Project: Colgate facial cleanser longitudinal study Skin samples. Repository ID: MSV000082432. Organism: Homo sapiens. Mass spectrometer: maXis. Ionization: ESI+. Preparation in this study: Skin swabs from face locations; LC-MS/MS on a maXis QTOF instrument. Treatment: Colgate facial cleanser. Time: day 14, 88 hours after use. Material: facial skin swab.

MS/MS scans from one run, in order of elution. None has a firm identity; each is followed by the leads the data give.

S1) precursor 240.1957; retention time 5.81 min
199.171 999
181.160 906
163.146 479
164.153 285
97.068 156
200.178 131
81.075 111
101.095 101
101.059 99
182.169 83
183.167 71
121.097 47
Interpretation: Best ion formula, uncertain: C14H26NO2+. Much of the strong signal is not assigned to this ion.

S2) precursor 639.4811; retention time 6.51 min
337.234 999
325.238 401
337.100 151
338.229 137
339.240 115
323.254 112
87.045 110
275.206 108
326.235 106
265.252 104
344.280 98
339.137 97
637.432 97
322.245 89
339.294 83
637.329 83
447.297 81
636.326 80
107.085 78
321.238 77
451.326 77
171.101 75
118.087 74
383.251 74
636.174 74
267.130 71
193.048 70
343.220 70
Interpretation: Low-mass fragments fit 118.087 C5H12NO2+, 107.085 C8H11+, 87.045 C4H7O2+.

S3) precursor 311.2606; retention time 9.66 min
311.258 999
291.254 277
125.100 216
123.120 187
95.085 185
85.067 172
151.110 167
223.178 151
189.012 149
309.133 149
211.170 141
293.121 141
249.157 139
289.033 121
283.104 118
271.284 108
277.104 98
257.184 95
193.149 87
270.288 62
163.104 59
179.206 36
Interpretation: Mass differences fit HF to 291.254. Low-mass fragments fit 95.085 C7H11+.

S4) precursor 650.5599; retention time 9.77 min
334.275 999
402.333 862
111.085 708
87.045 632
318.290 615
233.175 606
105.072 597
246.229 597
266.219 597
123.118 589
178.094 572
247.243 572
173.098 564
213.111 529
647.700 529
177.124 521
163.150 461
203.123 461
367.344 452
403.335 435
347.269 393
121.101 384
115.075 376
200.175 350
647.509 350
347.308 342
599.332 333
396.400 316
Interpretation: Low-mass fragments fit 121.101 C9H13+, 87.045 C4H7O2+.
